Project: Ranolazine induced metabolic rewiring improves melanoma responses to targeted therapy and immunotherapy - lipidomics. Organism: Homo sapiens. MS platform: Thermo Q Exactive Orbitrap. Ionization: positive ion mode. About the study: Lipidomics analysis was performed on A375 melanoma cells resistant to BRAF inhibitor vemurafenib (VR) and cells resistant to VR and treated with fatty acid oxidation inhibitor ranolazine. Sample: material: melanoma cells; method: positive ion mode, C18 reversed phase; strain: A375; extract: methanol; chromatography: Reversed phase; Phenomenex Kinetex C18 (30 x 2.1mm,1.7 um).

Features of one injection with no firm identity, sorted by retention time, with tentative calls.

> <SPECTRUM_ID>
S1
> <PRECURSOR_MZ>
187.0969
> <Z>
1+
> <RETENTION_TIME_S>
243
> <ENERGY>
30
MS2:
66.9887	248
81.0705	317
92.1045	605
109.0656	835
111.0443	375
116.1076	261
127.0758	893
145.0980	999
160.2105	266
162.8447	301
Best ion formula, uncertain: C9H15O4+. The spectrum may be mixed.

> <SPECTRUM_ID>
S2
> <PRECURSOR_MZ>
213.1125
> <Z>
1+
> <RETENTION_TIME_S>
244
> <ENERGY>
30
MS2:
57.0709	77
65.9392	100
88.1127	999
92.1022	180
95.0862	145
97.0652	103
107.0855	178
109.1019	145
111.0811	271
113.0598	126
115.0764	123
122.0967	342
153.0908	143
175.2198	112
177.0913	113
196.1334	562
Best ion formula, uncertain: C11H17O4+. This spectrum alone may not be enough to confirm it. Much of the strong signal is not assigned to this ion. The spectrum may be mixed.

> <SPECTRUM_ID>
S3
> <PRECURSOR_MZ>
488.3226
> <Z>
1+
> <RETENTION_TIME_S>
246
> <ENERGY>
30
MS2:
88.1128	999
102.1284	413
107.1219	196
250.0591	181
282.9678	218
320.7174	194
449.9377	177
Low-mass fragments fit 102.1284 C6H16N+, 88.1128 C5H14N+. The spectrum may be mixed.

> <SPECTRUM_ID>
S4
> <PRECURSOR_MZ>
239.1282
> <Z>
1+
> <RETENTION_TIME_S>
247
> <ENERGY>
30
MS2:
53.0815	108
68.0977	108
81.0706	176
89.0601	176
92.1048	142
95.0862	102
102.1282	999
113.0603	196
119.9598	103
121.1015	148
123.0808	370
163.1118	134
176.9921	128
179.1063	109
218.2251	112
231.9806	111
Composition C13H19O4+; not identified further. Possibly formed in the source. Much of the strong signal is not assigned to this ion. The spectrum may be mixed.

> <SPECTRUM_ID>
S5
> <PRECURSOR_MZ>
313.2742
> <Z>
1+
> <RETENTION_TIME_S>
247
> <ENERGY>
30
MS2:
57.0708	701 = C4H9+
83.0863	552 = C6H11+
91.0551	757 = C7H7+
92.1008	999
92.1067	706
95.0857	538 = C7H11+
109.1016	575 = C8H13+
169.0862	442
272.8242	398
296.0719	427
Best ion formula, uncertain: C19H37O3+. The spectrum may be mixed.

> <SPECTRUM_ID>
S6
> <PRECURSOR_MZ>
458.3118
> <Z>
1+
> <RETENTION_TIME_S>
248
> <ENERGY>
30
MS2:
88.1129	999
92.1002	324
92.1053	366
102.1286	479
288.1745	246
Low-mass fragments fit 102.1286 C6H16N+, 88.1129 C5H14N+. The spectrum may be mixed.

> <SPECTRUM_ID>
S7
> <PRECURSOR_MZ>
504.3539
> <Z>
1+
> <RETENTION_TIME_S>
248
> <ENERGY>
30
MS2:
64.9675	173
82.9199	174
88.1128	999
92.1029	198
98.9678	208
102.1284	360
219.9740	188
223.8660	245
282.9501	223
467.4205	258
Low-mass fragments fit 102.1284 C6H16N+, 88.1128 C5H14N+. The spectrum may be mixed.

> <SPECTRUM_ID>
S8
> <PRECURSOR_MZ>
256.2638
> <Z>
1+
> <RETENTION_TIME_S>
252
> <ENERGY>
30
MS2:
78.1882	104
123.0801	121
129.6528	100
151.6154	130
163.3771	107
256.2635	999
Composition C16H34NO+; not identified further. This scan alone may not settle the call.

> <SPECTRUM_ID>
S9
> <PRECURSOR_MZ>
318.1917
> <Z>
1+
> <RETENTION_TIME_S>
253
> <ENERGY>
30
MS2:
95.8758	410
99.0447	999 = C5H7O2+
101.0605	674 = C5H9O2+
157.0864	478 = C8H13O3+
277.8672	388
Best ion formula, uncertain: C15H28NO6+.
Possible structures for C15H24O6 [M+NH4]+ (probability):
  0.10 C=CC(=O)OCCOCC(C)(C)COCCOC(=O)C=C
  0.90 other

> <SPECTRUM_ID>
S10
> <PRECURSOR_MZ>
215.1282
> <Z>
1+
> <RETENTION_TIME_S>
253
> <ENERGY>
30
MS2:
76.0120	203
81.0228	211
92.1025	376
97.0655	653 = C6H9O+
99.0446	259 = C5H7O2+
109.0651	398 = C7H9O+
123.0808	999 = C8H11O+
131.9579	269
134.8888	216
155.1069	210 = C9H15O2+
Ion C11H19O4+, likely [M+H]+ of C11H18O4; structure open.

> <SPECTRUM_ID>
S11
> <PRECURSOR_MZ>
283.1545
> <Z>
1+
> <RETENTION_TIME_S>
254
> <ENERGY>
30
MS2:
81.0705	675 = C6H9+
92.1005	811
92.1055	847
97.0653	608 = C6H9O+
99.0447	484 = C5H7O2+
109.1019	537 = C8H13+
111.0447	665 = C6H7O2+
119.0494	577 = C8H7O+
123.0811	999 = C8H11O+
135.1167	526 = C10H15+
179.1055	560
Best ion formula, uncertain: C15H23O5+. This scan alone may not settle the call. The spectrum may be mixed.

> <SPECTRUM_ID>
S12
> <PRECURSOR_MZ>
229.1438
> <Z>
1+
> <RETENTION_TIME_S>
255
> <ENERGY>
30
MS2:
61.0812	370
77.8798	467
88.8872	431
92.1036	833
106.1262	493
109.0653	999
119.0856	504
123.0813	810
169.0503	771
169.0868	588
Best ion formula, uncertain: C12H21O4+. Much of the strong signal is not assigned to this ion. The spectrum may be mixed.

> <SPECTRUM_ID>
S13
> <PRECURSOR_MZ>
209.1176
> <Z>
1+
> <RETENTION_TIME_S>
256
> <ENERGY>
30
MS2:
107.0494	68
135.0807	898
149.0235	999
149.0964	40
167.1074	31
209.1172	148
Composition C12H17O3+; not identified further. Possibly formed in the source.

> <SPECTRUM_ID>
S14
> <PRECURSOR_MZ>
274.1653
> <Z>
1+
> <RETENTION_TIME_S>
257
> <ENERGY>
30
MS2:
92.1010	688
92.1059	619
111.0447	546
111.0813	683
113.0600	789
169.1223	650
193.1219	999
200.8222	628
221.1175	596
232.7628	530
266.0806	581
Composition C13H24NO5+; not identified further. This scan alone may not settle the call. The spectrum may be mixed.

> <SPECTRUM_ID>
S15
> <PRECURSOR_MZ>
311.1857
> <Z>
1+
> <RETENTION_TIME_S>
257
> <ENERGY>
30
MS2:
69.0708	742 = C5H9+
71.0573	430
92.1023	562
95.0864	611 = C7H11+
109.1015	999 = C8H13+
137.0963	437 = C9H13O+
139.0767	511 = C8H11O2+
194.1735	388
225.8386	470
244.0438	517
Best ion formula, uncertain: C17H27O5+. The spectrum may be mixed.
Possible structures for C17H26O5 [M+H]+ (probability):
  0.05 COC1C2=C(C)C(=O)OC2(OC)CC2(O)CCCC(C)C12C
  0.05 CC(C)=CCC(O)C1(C)OC2(CC1O)OC(C(C)C)=CC2=O (in silico)
  0.90 other

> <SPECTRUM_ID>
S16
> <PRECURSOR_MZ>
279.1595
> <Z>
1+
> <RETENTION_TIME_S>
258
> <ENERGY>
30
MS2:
57.0709	149 = C4H9+
149.0235	999 = C8H5O3+
Tentatively Dibutyl phthalate, CCCCOC(=O)c1ccccc1C(=O)OCCCC or a related isomer (C16H22O4, [M+H]+). Class: Benzene and substituted derivatives.
Possible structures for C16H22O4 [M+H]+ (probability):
  0.50 Dibutyl phthalate, CCCCOC(=O)c1ccccc1C(=O)OCCCC
  0.08 Diisobutyl phthalate, CC(C)COC(=O)c1ccccc1C(=O)OCC(C)C
  0.42 other

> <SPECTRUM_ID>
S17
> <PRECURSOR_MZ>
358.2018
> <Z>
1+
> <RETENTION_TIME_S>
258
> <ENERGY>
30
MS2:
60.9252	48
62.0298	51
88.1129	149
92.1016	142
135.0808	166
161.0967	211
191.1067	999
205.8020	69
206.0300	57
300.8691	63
Composition C21H28NO4+; not identified further. This scan alone may not settle the call.

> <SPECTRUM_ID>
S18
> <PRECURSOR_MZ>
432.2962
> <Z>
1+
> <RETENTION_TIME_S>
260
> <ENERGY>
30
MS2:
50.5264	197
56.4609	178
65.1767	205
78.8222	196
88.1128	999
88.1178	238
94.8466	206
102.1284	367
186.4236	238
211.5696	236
Best ion formula, uncertain: C22H42NO7+. Much of the strong signal is not assigned to this ion. The spectrum may be mixed.

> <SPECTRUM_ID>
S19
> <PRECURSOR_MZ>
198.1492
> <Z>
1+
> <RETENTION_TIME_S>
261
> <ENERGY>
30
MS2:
60.9199	30
77.8798	36
79.0846	39
92.1033	159
98.0968	56 = C6H12N+
101.0604	87 = C5H9O2+
109.1012	48 = C8H13+
121.1016	134 = C9H13+
122.0970	78 = C8H12N+
123.0808	999 = C8H11O+
138.0913	75 = C8H12NO+
138.1012	40
138.1274	62
141.0909	70 = C8H13O2+
180.1386	57 = C11H18NO+
181.1223	290
198.1492	419 = C11H20NO2+ (precursor)
Best ion formula, uncertain: C11H20NO2+. This spectrum alone may not be enough to confirm it.

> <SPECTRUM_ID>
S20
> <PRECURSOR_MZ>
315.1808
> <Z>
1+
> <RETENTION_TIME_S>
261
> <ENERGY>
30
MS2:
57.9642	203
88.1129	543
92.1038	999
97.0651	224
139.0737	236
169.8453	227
Low-mass fragments fit 97.0651 C6H9O+, 88.1129 C5H14N+. The spectrum may be mixed.

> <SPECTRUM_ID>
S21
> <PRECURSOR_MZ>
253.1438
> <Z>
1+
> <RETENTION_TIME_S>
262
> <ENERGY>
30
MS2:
51.0720	227
72.8820	288
92.1032	999
95.0862	382 = C7H11+
98.0861	263
107.0864	303 = C8H11+
109.1018	537 = C8H13+
123.0805	544 = C8H11O+
124.9648	272
137.0965	263 = C9H13O+
171.9872	285
175.1121	312 = C12H15O+
235.1341	359 = C14H19O3+
Best ion formula, uncertain: C14H21O4+. The spectrum may be mixed.
Possible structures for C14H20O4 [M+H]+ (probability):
  0.24 Talaperoxide d, CC1(C)CCC(=O)C2(C)OOC3CC12CCC3=O
  0.11 COC1=C(C)C(=O)C(C(=O)C(C)C)C(=O)C1(C)C
  0.04 9,9-dimethyl-8-(3-oxobutyl)-2-oxaspiro[4.4]nonane-1,7-dione, CC(=O)CCC1C(=O)CC2(CCOC2=O)C1(C)C
  0.61 other

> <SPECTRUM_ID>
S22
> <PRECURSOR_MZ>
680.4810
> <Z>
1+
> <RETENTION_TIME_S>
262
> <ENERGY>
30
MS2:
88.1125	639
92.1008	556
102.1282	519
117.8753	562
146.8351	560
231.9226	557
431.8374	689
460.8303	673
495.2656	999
Composition C42H67NO4P+; not identified further. Another ion of the same compound would help confirm this. Much of the strong signal is not assigned to this ion.

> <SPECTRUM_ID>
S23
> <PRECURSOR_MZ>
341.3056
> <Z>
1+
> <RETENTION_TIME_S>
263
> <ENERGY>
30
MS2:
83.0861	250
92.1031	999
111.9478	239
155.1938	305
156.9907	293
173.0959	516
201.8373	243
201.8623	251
Best ion formula, uncertain: C21H41O3+. This scan alone may not settle the call. Much of the strong signal is not assigned to this ion. The spectrum may be mixed.

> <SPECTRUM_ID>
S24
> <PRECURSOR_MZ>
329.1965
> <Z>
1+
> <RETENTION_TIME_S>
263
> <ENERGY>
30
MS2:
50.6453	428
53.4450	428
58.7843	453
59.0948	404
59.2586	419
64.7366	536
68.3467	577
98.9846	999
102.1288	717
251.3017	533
Best ion formula, uncertain: C17H29O6+. Another ion of the same compound would help confirm this. Much of the strong signal is not assigned to this ion. The spectrum may be mixed.

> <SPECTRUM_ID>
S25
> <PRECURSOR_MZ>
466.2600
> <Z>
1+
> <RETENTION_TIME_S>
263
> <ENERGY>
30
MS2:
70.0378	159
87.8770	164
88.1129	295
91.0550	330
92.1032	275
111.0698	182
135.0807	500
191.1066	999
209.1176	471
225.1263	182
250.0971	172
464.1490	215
Low-mass fragments fit 91.0550 C7H7+, 88.1129 C5H14N+. Possible markers: 91.0550 (benzyl or tropylium).
